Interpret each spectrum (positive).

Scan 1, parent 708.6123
	81.071|4 = C6H9+
	85.029|86 = C4H5O2+
	95.086|7 = C7H11+
	109.101|6 = C8H13+
	123.117|5 = C9H15+
	144.102|10 = C7H14NO2+
	706.598|21
	708.611|100 = precursor
Interpretation: Tentative composition C43H82NO6+. A better scan would help confirm this. Confidence 0.71. Retention 23.4 min.

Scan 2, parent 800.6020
	73.029|1
	86.097|3 = C5H12N+
	104.107|51 = C5H14NO+
	105.110|4
	132.101|22 = C6H14NO2+
	133.105|2
	178.107|4 = C7H16NO4+
	184.073|1
	472.362|3 = C26H50NO6+
	490.372|1
	544.362|2 = C32H50NO6+
	562.373|1
	800.603|100 = precursor
Interpretation: Tentative composition C48H82NO8+. Retention 21.9 min.

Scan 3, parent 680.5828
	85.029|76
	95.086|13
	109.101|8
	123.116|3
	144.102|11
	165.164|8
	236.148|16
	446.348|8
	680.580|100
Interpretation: Tentative formulas, best first: C41H78NO6+ (94% of fragment height). Under C41H78NO6+: peaks explained: 446.348 C24H48NO6+, 236.148 C10H22NO5+, 165.164 C12H21+, 123.116 C9H15+, 109.101 C8H13+, 95.086 C7H11+, 85.029 C4H5O2+. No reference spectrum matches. Retention 22.8 min.

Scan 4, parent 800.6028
	73.029|1
	86.097|3 = C5H12N+
	104.107|44 = C5H14NO+
	105.110|3
	132.102|20 = C6H14NO2+
	133.105|1
	178.107|4 = C7H16NO4+
	472.363|2 = C26H50NO6+
	490.374|1
	544.364|2 = C32H50NO6+
	562.375|1
	800.605|100 = precursor
Interpretation: Tentative composition C48H82NO8+. Retention 21.7 min.

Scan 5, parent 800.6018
	104.107|100 = C5H14NO+
	105.110|5
	132.102|36 = C6H14NO2+
	184.073|11 = C9H12O4+•
	472.364|2
	544.363|1
	800.602|77 = precursor
Interpretation: Tentative composition C48H82NO8+. Retention 22.4 min.

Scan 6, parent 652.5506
	81.070|8 = C6H9+
	85.029|97 = C4H5O2+
	95.086|21 = C7H11+
	97.102|4 = C7H13+
	109.101|14 = C8H13+
	123.116|8 = C9H15+
	135.117|3
	144.102|16 = C7H14NO2+
	165.164|18 = C12H21+
	189.164|10 = C14H21+
	207.174|23 = C14H23O+
	285.280|3
	339.252|4
	652.550|100 = precursor
Interpretation: Tentative composition C39H74NO6+. A better scan would help confirm this. Confidence 0.79. Retention 21.4 min.

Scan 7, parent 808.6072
	104.107|5 = C5H14NO+
	236.149|32 = C10H22NO5+
	522.378|47 = C30H52NO6+
	808.606|100 = precursor
Interpretation: Tentative composition C50H82NO7+. Retention 21.9 min.

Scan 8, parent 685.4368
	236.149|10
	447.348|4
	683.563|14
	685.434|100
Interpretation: Ion formula C42H63NaO4P+; adduct and structure open. Another ion of the same compound would help confirm this. Retention 22.6 min.

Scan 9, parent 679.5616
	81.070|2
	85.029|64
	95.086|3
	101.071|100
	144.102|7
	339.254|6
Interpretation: Tentative formulas, best first: C40H75N2O6+ (100% of fragment height). Under C40H75N2O6+: peaks explained: 339.254 C20H35O4+, 144.102 C7H14NO2+, 101.071 C4H9N2O+, 85.029 C4H5O2+. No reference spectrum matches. Retention 23.5 min.

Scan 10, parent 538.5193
	79.055|1
	82.065|3
	252.269|11 = C17H34N+
	264.268|100 = C18H34N+
	520.507|32 = C34H66NO2+
Interpretation: A weak lead: Cer 34:1;O2, C34H67NO3, [M+H]+. Confidence 0.65. Retention 22.4 min.

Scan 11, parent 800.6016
	86.097|4 = C5H12N+
	104.107|87 = C5H14NO+
	132.102|30 = C6H14NO2+
	178.107|5 = C7H16NO4+
	472.363|3
	544.364|2
	800.603|100 = precursor
Interpretation: Tentative composition C48H82NO8+. Retention 21.5 min.

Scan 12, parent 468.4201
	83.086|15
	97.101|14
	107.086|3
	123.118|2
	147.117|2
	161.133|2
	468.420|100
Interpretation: Tentative formulas, best first: C32H54NO+ (77% of fragment height). The first would be C32H53NO as [M+H]+. Under C32H54NO+: fragments: 161.133 C12H17+, 147.117 C11H15+, 123.118 C9H15+, 107.086 C8H11+, 97.101 C7H13+, 83.086 C6H11+. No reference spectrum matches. Retention 23.1 min.

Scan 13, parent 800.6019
	104.107|100 = C5H14NO+
	105.110|5
	132.101|35 = C6H14NO2+
	178.107|7 = C7H16NO4+
	184.073|10 = C9H12O4+•
	472.363|2
	544.364|1
	800.601|82 = precursor
Interpretation: Tentative composition C48H82NO8+. Retention 22.4 min.

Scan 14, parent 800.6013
	73.029|2
	86.097|4 = C5H12N+
	104.107|82 = C5H14NO+
	105.111|5
	132.102|31 = C6H14NO2+
	178.107|6 = C7H16NO4+
	472.363|3
	490.374|1
	544.363|2
	800.602|100 = precursor
Interpretation: Tentative composition C48H82NO8+. Retention 21.4 min.

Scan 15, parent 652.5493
	81.070|6 = C6H9+
	85.029|100 = C4H5O2+
	86.032|3
	95.086|16 = C7H11+
	97.101|4 = C7H13+
	109.101|11 = C8H13+
	123.117|5 = C9H15+
	144.101|11 = C7H14NO2+
	149.131|3
	165.164|13 = C12H21+
	207.174|15 = C14H23O+
	257.248|3
	339.253|5 = C20H35O4+
	652.549|75 = precursor
Interpretation: Ion C39H74NO6+, likely [M]+ of C39H74NO6; structure open. A better scan would help confirm this. Confidence 0.73. Retention 21.4 min.

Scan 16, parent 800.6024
	73.029|1
	86.097|3 = C5H12N+
	104.107|58 = C5H14NO+
	105.110|4
	132.102|23 = C6H14NO2+
	133.105|1
	178.107|4 = C7H16NO4+
	184.073|1
	472.363|3 = C26H50NO6+
	490.374|1
	544.363|2
	562.374|1
	800.604|100 = precursor
Interpretation: Tentative composition C48H82NO8+. Retention 22.0 min.

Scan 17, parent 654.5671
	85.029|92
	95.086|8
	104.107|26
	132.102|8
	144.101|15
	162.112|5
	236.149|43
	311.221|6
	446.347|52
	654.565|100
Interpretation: Tentative formulas, best first: C39H76NO6+ (100% of fragment height). Under C39H76NO6+: assigned ions: 446.347 C24H48NO6+, 311.221 C18H31O4+, 236.149 C10H22NO5+, 162.112 C7H16NO3+, 95.086 C7H11+, 85.029 C4H5O2+. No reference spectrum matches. Retention 21.9 min.

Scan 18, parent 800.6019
	104.107|100 = C5H14NO+
	105.111|4
	132.102|35 = C6H14NO2+
	184.073|12 = C9H12O4+•
	472.365|2
	544.365|1
	800.603|76 = precursor
Interpretation: Tentative composition C48H82NO8+. Retention 22.5 min.

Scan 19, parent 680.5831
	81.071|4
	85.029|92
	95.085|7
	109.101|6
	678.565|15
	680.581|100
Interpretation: Small ions: 109.101 C8H13+, 95.085 C7H11+, 85.029 C4H5O2+. Tentative formulas, best first: C41H78NO6+ (90% of fragment height). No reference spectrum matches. Retention 21.7 min.

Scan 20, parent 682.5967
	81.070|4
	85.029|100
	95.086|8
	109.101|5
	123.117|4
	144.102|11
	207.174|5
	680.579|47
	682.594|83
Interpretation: Small ions: 109.101 C8H13+, 95.086 C7H11+, 85.029 C4H5O2+. Formula: undetermined. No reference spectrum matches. Retention 23.1 min.

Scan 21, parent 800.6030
	73.029|1
	86.097|3 = C5H12N+
	104.107|45 = C5H14NO+
	105.110|4
	132.102|20 = C6H14NO2+
	133.105|1
	178.107|4 = C7H16NO4+
	184.073|1
	472.363|2 = C26H50NO6+
	490.374|1
	544.363|2 = C32H50NO6+
	562.374|1
	800.605|100 = precursor
Interpretation: Tentative composition C48H82NO8+. Retention 21.7 min.

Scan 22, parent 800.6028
	73.029|1
	86.097|3 = C5H12N+
	104.107|53 = C5H14NO+
	105.110|4
	132.102|22 = C6H14NO2+
	133.105|1
	178.107|4 = C7H16NO4+
	184.073|1
	472.362|3 = C26H50NO6+
	490.374|1
	544.362|2
	562.374|1
	800.603|100 = precursor
Interpretation: Tentative composition C48H82NO8+. Retention 21.9 min.

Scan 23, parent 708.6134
	81.070|5 = C6H9+
	85.029|85 = C4H5O2+
	97.102|7 = C7H13+
	109.101|6 = C8H13+
	144.102|12 = C7H14NO2+
	706.596|20
	708.612|100 = precursor
Interpretation: Tentative composition C43H82NO6+. A better scan would help confirm this. Confidence 0.71. Retention 23.5 min.

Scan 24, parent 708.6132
	81.070|9 = C6H9+
	85.029|95 = C4H5O2+
	95.085|12 = C7H11+
	109.101|6 = C8H13+
	123.117|5 = C9H15+
	144.102|14 = C7H14NO2+
	706.597|33
	708.611|100 = precursor
Interpretation: Tentative composition C43H82NO6+. A better scan would help confirm this. Confidence 0.71. Retention 23.4 min.

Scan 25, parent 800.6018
	86.097|4 = C5H12N+
	104.107|86 = C5H14NO+
	105.110|5
	132.102|32 = C6H14NO2+
	178.107|6 = C7H16NO4+
	184.073|6
	472.363|3
	490.374|1
	544.363|2
	800.601|100 = precursor
Interpretation: Tentative composition C48H82NO8+. Retention 22.2 min.

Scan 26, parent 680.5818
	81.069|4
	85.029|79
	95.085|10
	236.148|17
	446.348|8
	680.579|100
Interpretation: Tentative formulas, best first: C41H78NO6+ (100% of fragment height). Under C41H78NO6+: fragments: 446.348 C24H48NO6+, 236.148 C10H22NO5+, 95.085 C7H11+, 85.029 C4H5O2+, 81.069 C6H9+. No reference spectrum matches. Retention 22.3 min.

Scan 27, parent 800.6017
	73.029|1
	86.097|4 = C5H12N+
	104.107|85 = C5H14NO+
	105.110|5
	132.102|32 = C6H14NO2+
	178.107|5 = C7H16NO4+
	184.073|6
	472.363|3
	490.373|1
	544.363|2
	800.602|100 = precursor
Interpretation: Tentative composition C48H82NO8+. Retention 22.2 min.

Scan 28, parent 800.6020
	86.097|4 = C5H12N+
	104.107|84 = C5H14NO+
	105.110|5
	132.102|31 = C6H14NO2+
	178.107|5 = C7H16NO4+
	184.073|6
	472.363|3
	490.373|1
	544.363|2
	800.602|100 = precursor
Interpretation: Tentative composition C48H82NO8+. Retention 22.2 min.

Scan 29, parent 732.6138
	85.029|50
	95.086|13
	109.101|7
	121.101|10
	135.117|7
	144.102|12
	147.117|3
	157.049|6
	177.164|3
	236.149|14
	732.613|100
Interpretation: Tentative formulas, best first: C45H82NO6+ (100% of fragment height). Under C45H82NO6+: assigned ions: 236.149 C10H22NO5+, 177.164 C13H21+, 157.049 C7H9O4+, 147.117 C11H15+, 135.117 C10H15+, 121.101 C9H13+, 109.101 C8H13+, 95.086 C7H11+, 85.029 C4H5O2+. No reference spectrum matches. Retention 23.5 min.

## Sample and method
Species: Orbicella faveolata
Acquired on: impact II
Study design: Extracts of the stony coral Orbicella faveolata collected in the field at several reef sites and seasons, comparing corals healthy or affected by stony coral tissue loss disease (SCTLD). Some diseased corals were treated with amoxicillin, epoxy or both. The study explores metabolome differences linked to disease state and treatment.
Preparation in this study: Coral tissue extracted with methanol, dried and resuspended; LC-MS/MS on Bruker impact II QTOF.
Run details: health: SCTLD present; time: Summer; material: coral tissue extract; treatment: amoxicillin; setting: Sand
Title: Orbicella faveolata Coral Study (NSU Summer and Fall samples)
